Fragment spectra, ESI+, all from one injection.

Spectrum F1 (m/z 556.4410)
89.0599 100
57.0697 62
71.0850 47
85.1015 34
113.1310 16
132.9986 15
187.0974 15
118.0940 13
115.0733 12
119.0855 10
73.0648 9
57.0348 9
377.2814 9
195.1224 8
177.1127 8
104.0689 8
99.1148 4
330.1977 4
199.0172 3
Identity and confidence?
[M+NH4]+ of C28H58O9; probably Octaethylene glycol monododecyl ether, CCCCCCCCCCCCOCCOCCOCCOCCOCCOCCOCCOCCO or a near isomer. Likely class: Organooxygen compounds. Confidence 0.70. RT = 396 s.
Peaks: 57.0697 C4H9+; 71.0850 C5H11+; 73.0648 C4H9O+; 85.1015 C6H13+; 89.0599 C4H9O2+; 119.0855 C9H11+; 177.1127 C8H17O4+; 187.0974 C9H15O4+; 195.1224 C8H19O5+
Possible structures for C28H58O9 [M+NH4]+ (probability): Octaethylene glycol monododecyl ether, CCCCCCCCCCCCOCCOCCOCCOCCOCCOCCOCCOCCO 0.70; other 0.30

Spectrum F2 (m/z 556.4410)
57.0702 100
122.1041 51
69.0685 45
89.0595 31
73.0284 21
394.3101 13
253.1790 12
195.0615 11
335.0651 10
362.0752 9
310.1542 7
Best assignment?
Tentative composition C28H62NO9+. Confidence 0.70. RT = 396 s.
Peaks: 57.0702 C4H9+; 73.0284 C3H5O2+; 89.0595 C4H9O2+; 253.1790 C15H25O3+
Possible structures for C28H58O9 [M+NH4]+ (probability): Octaethylene glycol monododecyl ether, CCCCCCCCCCCCOCCOCCOCCOCCOCCOCCOCCOCCO 0.49; other 0.51

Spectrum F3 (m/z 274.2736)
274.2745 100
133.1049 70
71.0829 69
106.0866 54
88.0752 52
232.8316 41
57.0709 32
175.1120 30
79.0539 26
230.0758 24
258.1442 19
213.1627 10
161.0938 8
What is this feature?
Ion formula C16H36NO2+; adduct and structure open. RT = 397 s

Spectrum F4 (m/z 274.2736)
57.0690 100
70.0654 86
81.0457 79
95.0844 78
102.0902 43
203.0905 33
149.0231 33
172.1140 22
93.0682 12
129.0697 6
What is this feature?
Likely formula C16H35NO2 ([M+H]+, ion C16H36NO2+). RT = 397 s

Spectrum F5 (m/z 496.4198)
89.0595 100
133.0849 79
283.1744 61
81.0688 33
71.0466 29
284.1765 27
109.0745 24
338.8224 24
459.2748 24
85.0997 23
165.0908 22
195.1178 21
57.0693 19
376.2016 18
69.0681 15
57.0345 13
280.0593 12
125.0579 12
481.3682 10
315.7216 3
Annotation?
Likely formula C26H54O7 ([M+NH4]+, ion C26H58NO7+). A better scan would help confirm this. Confidence 0.90. RT = 397 s.
Peaks: 57.0693 C4H9+; 81.0688 C6H9+; 165.0908 C10H13O2+; 283.1744 C12H27O7+
Possible structures for C26H54O7 [M+NH4]+ (probability): 3,6,9,12,15,18-Hexaoxadotriacontan-1-ol, CCCCCCCCCCCCCCOCCOCCOCCOCCOCCOCCO 0.34; other 0.66

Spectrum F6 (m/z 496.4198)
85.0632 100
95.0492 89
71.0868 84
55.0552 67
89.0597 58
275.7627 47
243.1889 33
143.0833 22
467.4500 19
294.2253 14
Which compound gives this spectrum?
Tentative composition C26H58NO7+. A better scan would help confirm this. RT = 397 s

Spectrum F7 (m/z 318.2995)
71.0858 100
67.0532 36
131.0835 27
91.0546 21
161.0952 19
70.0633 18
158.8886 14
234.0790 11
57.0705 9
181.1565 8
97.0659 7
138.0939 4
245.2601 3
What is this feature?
Tentative composition C18H40NO3+. RT = 398 s

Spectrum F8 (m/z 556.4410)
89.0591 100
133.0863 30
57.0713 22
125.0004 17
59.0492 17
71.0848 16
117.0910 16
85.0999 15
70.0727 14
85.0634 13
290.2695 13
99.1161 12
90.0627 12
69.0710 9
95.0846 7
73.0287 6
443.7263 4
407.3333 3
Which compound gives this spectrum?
[M+NH4]+ of C28H58O9; probably Octaethylene glycol monododecyl ether, CCCCCCCCCCCCOCCOCCOCCOCCOCCOCCOCCOCCO or a near isomer. Likely class: Organooxygen compounds. Confidence 0.71. RT = 399 s.
Peaks: 59.0492 C3H7O+; 71.0848 C5H11+; 73.0287 C3H5O2+; 89.0591 C4H9O2+; 95.0846 C7H11+; 99.1161 C7H15+; 117.0910 C6H13O2+; 133.0863 C6H13O3+; 290.2695 C16H36NO3+
Possible structures for C28H58O9 [M+NH4]+ (probability): Octaethylene glycol monododecyl ether, CCCCCCCCCCCCOCCOCCOCCOCCOCCOCCOCCOCCO 0.71; other 0.29

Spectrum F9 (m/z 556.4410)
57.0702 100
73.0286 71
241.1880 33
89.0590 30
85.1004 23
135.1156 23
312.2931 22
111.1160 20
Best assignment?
Tentative composition C28H62NO9+. Confidence 0.65. RT = 399 s.
Peaks: 57.0702 C4H9+; 73.0286 C3H5O2+; 85.1004 C6H13+; 89.0590 C4H9O2+; 111.1160 C8H15+
Possible structures for C28H58O9 [M+NH4]+ (probability): Octaethylene glycol monododecyl ether, CCCCCCCCCCCCOCCOCCOCCOCCOCCOCCOCCOCCO 0.49; other 0.51

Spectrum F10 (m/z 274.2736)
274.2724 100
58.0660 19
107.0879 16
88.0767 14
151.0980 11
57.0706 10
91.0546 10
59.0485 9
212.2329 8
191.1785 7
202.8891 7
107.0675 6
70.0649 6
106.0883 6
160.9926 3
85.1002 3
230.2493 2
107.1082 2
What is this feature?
Likely formula C16H35NO2 ([M+H]+, ion C16H36NO2+). RT = 400 s

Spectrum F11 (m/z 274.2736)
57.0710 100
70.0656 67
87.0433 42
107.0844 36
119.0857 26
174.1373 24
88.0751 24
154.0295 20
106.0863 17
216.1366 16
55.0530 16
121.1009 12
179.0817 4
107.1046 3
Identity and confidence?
Ion formula C16H36NO2+; adduct and structure open. RT = 400 s

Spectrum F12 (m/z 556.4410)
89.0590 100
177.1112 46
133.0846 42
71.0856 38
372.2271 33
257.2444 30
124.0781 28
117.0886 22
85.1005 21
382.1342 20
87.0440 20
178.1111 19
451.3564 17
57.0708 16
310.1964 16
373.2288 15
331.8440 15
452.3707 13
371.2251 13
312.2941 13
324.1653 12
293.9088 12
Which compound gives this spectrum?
Likely formula C28H58O9 ([M+NH4]+, ion C28H62NO9+). RT = 400 s

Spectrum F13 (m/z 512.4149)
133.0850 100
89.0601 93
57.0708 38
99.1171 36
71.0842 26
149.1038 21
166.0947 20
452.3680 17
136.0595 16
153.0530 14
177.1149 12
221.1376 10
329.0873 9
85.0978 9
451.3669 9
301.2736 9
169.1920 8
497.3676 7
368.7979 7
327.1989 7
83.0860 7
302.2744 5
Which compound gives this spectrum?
Ion formula C26H58NO8+; adduct and structure open. A better scan would help confirm this. Confidence 0.93. RT = 401 s.
Peaks: 57.0708 C4H9+; 83.0860 C6H11+; 89.0601 C4H9O2+; 99.1171 C7H15+; 133.0850 C6H13O3+; 177.1149 C11H15NO+•; 221.1376 C10H21O5+

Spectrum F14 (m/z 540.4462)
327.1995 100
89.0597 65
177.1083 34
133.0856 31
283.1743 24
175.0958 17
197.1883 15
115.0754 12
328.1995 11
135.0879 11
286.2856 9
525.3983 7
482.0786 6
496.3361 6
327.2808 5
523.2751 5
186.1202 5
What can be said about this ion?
Likely formula C28H58O8 ([M+NH4]+, ion C28H62NO8+). Confidence 0.83. RT = 402 s.
Peaks: 115.0754 C6H11O2+; 175.0958 C8H15O4+; 283.1743 C12H27O7+; 327.1995 C14H31O8+
Possible structures for C28H58O8 [M+NH4]+ (probability): CCCCCCCCCCCCCCOCCOCCOCCOCCOCCOCCOCCO 0.36; CCCCCCCCCCCCC(C)OCCOCCOCCOCCOCCOCCOCCO (in silico) 0.05; other 0.59

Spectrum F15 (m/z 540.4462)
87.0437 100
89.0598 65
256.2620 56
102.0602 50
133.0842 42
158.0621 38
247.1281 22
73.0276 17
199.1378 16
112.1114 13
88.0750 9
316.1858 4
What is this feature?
Tentative composition C28H62NO8+. Likely class: Organooxygen compounds. A better scan would help confirm this. Confidence 0.82. RT = 402 s.
Peaks: 73.0276 C3H5O2+; 87.0437 C4H7O2+; 256.2620 C16H34NO+

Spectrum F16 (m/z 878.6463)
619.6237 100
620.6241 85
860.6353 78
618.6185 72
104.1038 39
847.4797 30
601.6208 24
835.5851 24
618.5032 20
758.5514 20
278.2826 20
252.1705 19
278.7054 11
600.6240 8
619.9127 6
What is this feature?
Likely the lipid PI-Cer 41:1;O2 (C47H92NO11P, [M+H]+). Confidence 0.74. RT = 402 s.
Peaks: 252.1705 C15H24O3+•; 278.2826 C19H36N+; 618.6185 C41H80NO2+; 758.5514 C38H81NO11P+ (C9H12 lost); 860.6353 C47H91NO10P+ (H2O lost)

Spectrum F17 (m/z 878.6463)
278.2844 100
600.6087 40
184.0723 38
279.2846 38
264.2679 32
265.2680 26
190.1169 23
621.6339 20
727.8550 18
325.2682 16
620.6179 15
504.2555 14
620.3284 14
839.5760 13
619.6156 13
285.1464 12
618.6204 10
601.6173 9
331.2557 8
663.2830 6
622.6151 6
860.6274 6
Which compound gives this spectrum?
Tentatively the lipid PI-Cer 41:1;O2 (C47H92NO11P, [M+H]+). Confidence 0.64. RT = 402 s.
Peaks: 184.0723 C5H15NO4P+; 264.2679 C18H34N+; 278.2844 C19H36N+; 285.1464 C11H26O6P+; 504.2555 C20H43NO11P+; 600.6087 C41H78NO+; 618.6204 C41H80NO2+; 619.6156 C45H79+; 621.6339 C45H81+; 622.6151 C40H80NO3+

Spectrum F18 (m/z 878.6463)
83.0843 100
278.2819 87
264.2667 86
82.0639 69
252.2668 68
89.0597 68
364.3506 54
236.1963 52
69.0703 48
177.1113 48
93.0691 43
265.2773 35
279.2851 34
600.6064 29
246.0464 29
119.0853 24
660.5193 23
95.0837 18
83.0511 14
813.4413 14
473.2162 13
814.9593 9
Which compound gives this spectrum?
Tentative composition C47H93NO11P+. A better scan would help confirm this. RT = 402 s

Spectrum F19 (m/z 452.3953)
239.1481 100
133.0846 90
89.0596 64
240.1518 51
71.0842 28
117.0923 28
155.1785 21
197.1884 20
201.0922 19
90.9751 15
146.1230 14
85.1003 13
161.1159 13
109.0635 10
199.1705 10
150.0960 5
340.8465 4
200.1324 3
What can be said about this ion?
Likely formula C24H50O6 ([M+NH4]+, ion C24H54NO6+). RT = 402 s

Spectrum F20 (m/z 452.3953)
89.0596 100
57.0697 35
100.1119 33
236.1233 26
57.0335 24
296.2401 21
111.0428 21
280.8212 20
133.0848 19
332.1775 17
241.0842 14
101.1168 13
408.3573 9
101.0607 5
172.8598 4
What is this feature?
Tentative composition C24H54NO6+. A better scan would help confirm this. Confidence 0.72. RT = 402 s.
Peaks: 57.0335 C3H5O+; 57.0697 C4H9+

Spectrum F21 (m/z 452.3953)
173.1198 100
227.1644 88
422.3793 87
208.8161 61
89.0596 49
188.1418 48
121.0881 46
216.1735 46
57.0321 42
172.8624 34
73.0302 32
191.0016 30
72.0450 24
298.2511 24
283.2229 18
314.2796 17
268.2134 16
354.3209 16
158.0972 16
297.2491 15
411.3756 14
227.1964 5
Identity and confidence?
Tentative composition C24H54NO6+. A better scan would help confirm this. RT = 403 s

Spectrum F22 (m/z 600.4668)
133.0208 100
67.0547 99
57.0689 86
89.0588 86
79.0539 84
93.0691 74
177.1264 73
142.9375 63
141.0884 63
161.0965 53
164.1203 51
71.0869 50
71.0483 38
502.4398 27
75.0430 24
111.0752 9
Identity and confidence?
Ion formula C30H66NO10+; adduct and structure open. Confidence 0.95. RT = 403 s.
Peaks: 57.0689 C4H9+; 67.0547 C5H7+; 71.0483 C4H7O+; 79.0539 C6H7+; 89.0588 C4H9O2+; 93.0691 C7H9+; 161.0965 C11H13O+; 164.1203 C11H16O+•; 177.1264 C12H17O+

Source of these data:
Mass spectrometer: 6545 Q-TOF LC/MS
Run type: blank
Method: Agilent 6545 Q-TOF LC/MS
Title: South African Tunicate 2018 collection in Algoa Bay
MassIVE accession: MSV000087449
